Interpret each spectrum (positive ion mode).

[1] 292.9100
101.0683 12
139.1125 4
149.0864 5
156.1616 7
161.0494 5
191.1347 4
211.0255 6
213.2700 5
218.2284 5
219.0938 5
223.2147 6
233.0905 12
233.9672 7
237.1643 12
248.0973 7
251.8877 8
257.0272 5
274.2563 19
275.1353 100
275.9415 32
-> Likely inorganic or metal-containing ion. This scan alone may not settle the call. Retention 3.7 min.

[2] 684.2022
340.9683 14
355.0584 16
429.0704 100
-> Likely siloxane background ion. This scan alone may not settle the call. Retention 4.1 min.

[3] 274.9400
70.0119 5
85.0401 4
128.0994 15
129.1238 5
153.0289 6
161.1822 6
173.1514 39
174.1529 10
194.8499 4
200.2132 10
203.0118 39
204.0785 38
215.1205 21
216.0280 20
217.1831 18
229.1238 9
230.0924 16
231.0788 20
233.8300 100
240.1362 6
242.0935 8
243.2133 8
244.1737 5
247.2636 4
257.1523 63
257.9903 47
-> Likely inorganic or metal-containing ion. This scan alone may not settle the call. Retention 3.7 min.

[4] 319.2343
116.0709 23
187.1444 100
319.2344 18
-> C14H31N4O4+; most likely C14H30N4O4 as [M+H]+. No structure assigned. Retention 3.9 min.
Structure candidates for C14H30N4O4 [M+H]+, most likely first: COC(=O)NCCCNCCCCNCCCNC(=O)OC (in silico), p=0.20; none of these, p=0.80
Assigned peaks: 319.2344: C14H31N4O4+ (precursor); 187.1444: C9H19N2O2+; 116.0709: C5H10NO2+

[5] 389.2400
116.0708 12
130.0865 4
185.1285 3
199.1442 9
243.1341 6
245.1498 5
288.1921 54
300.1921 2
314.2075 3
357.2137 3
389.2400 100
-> Low-mass fragments fit 130.0865 C6H12NO2+, 116.0708 C5H10NO2+. Tentative formulas, best first: C17H33N4O6+ (100% of fragment height). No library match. Retention 4.2 min.

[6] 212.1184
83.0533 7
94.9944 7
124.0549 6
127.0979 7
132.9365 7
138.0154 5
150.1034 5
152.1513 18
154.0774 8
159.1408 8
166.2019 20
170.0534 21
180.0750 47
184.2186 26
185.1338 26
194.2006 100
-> Tentative composition C13H14N3+. This scan alone may not settle the call. Some main peaks are unassigned, so the spectrum may be mixed. Retention 4.4 min.

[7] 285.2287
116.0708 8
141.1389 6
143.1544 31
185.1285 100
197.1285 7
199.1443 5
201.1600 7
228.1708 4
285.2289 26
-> Tentative formulas, best first: C14H29N4O2+ (100% of fragment height). Top candidate: [M+H]+ of C14H28N4O2. If C14H29N4O2+: fragment formulas: 228.1708 C11H22N3O2+, 201.1600 C10H21N2O2+, 199.1443 C10H19N2O2+, 197.1285 C10H17N2O2+, 185.1285 C9H17N2O2+, 143.1544 C8H19N2+, 141.1389 C8H17N2+, 116.0708 C5H10NO2+. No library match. Retention 4.5 min.

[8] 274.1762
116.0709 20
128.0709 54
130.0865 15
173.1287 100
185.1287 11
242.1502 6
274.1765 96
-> Tentative composition C12H24N3O4+. Retention 3.9 min.
Assigned peaks: 274.1765: C12H24N3O4+ (precursor); 242.1502: C11H20N3O3+ (CH4O lost); 185.1287: C9H17N2O2+ (C3H7NO2 lost); 173.1287: C8H17N2O2+; 130.0865: C6H12NO2+; 128.0709: C6H10NO2+; 116.0709: C5H10NO2+

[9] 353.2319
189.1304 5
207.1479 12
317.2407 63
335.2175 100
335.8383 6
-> Ion formula C20H33O5+; adduct and structure open. This scan alone may not settle the call. Retention 4.0 min.

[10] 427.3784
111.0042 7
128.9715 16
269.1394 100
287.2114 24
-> Ion formula C26H51O4+; adduct and structure open. This scan alone may not settle the call. Some main peaks are unassigned, so the spectrum may be mixed. Retention 4.3 min.

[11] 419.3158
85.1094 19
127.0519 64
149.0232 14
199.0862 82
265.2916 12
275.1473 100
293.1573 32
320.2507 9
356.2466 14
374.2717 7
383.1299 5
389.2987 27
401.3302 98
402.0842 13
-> Tentative composition C26H43O4+. This scan alone may not settle the call. Some main peaks are unassigned, so the spectrum may be mixed. Retention 4.2 min.

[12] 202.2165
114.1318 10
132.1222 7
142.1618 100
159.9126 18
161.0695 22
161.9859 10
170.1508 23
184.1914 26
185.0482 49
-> Tentative composition C12H28NO+. Some main peaks are unassigned, so the spectrum may be mixed. Retention 4.2 min.

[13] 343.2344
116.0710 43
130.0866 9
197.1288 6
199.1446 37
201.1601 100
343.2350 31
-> Tentative formulas, best first: C16H31N4O4+ (100% of fragment height). Top candidate: [M+H]+ of C16H30N4O4. If C16H31N4O4+: fragment formulas: 201.1601 C10H21N2O2+, 199.1446 C10H19N2O2+, 197.1288 C10H17N2O2+, 130.0866 C6H12NO2+, 116.0710 C5H10NO2+. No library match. Retention 4.2 min.

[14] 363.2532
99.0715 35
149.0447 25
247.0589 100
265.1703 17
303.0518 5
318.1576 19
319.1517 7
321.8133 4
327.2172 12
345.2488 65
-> Tentative composition C22H35O4+. Some main peaks are unassigned, so the spectrum may be mixed. Retention 4.3 min.

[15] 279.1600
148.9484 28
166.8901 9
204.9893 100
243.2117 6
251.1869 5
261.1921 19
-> Tentative composition C16H23O4+. This scan alone may not settle the call. Some main peaks are unassigned, so the spectrum may be mixed. Retention 4.1 min.

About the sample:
Source: Mus musculus
MS platform: LTQ Orbitrap Velos
Preparation in this study: MPLEx chloroform/methanol extraction of homogenized lung; lipid (organic) phase analyzed by LC-MS/MS on LTQ Orbitrap Velos, positive mode.
Material: lung
Method: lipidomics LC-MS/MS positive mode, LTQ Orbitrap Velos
Time: 7 days
Data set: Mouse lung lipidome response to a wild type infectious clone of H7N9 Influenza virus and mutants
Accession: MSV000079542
